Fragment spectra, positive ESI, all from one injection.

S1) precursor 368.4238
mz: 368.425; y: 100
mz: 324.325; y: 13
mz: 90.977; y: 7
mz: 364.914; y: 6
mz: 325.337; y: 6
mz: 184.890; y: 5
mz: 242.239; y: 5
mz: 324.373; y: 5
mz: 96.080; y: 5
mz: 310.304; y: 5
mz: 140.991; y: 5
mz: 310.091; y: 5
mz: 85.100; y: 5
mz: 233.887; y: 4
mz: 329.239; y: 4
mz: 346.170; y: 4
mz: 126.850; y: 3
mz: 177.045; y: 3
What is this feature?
Tentative composition C25H54N+. A better scan would help confirm this. tR 13.1 min.

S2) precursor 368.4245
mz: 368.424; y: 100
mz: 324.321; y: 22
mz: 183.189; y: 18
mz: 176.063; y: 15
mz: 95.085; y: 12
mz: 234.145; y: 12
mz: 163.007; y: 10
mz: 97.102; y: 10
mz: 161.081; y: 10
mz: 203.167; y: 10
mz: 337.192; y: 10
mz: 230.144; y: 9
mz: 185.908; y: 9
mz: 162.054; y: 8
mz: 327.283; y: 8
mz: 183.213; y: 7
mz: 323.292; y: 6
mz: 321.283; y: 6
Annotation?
Tentative composition C25H54N+. A better scan would help confirm this. tR 12.6 min.

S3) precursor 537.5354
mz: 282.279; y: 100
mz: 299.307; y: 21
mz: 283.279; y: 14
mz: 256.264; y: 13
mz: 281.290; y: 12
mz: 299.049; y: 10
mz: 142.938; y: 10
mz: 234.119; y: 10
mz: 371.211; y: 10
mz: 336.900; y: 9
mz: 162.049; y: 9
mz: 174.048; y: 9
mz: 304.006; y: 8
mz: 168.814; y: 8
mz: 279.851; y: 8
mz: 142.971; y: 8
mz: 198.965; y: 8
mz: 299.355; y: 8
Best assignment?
Likely formula C34H68N2O2 ([M+H]+, ion C34H69N2O2+). Likely class: Fatty Acyls. tR 11.0 min.
Possible structures for C34H68N2O2 [M+H]+ (probability): N-[2-(hexadecanoylamino)ethyl]hexadecanamide, CCCCCCCCCCCCCCCC(=O)NCCNC(=O)CCCCCCCCCCCCCCC (38%) | 2-hexyl-N-[2-(2-hexyldecanoylamino)ethyl]decanamide, CCCCCCCCC(CCCCCC)C(=O)NCCNC(=O)C(CCCCCC)CCCCCCCC (3%) | something else (59%)

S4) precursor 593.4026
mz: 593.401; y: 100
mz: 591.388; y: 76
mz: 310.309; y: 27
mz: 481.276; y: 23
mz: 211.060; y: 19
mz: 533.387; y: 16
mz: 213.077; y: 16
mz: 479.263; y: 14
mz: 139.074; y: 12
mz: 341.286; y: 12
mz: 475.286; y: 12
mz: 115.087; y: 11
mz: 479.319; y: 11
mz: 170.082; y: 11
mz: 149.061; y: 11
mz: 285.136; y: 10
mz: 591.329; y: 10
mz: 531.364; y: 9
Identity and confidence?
Tentative composition C32H58NaO8+. A better scan would help confirm this. tR 10.1 min.

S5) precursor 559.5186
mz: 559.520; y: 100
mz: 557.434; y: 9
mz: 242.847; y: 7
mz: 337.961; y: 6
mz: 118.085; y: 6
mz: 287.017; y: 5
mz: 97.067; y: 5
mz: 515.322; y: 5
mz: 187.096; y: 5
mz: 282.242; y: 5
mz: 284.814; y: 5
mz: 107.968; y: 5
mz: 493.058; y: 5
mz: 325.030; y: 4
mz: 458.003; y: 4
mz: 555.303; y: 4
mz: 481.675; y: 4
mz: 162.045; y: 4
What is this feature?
Tentative composition C34H68N2NaO2+. This ion alone may not settle the call. tR 10.6 min.

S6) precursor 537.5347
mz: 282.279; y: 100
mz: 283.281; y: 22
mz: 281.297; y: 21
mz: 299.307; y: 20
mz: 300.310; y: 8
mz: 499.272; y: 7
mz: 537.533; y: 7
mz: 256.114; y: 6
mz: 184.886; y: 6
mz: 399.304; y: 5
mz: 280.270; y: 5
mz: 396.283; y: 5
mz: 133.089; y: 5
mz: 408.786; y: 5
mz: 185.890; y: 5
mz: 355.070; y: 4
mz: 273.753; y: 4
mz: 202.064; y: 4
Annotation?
Likely formula C34H68N2O2 ([M+H]+, ion C34H69N2O2+). A better scan would help confirm this. tR 10.5 min.
Possible structures for C34H68N2O2 [M+H]+ (probability): N-[2-(hexadecanoylamino)ethyl]hexadecanamide, CCCCCCCCCCCCCCCC(=O)NCCNC(=O)CCCCCCCCCCCCCCC (15%) | something else (85%)

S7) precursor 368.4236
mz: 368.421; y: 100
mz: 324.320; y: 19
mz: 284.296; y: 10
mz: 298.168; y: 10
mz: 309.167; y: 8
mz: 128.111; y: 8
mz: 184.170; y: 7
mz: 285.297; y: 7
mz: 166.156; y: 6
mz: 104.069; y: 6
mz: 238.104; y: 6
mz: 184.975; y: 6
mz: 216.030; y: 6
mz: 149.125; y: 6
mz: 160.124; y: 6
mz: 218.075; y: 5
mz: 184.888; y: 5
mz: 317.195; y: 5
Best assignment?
Tentative composition C25H54N+. A better scan would help confirm this. tR 10.4 min.

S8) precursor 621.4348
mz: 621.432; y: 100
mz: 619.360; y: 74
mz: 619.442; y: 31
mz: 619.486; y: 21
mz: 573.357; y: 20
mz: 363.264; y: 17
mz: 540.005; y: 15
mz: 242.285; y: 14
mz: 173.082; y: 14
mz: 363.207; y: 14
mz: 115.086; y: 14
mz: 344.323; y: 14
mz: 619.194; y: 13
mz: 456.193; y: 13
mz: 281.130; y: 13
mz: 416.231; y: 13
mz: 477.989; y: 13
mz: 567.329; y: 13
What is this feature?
Fragments with one fitting formula: 115.086 C5H11N2O+. tR 10.4 min.

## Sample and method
Organism listed for the study: Homo sapiens
Acquired on: maXis
Preparation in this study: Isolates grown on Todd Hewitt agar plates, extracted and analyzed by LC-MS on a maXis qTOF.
Medium: Todd Hewitt agar
Material: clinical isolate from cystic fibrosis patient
Study: CF Strains Todd Hewitt Agar
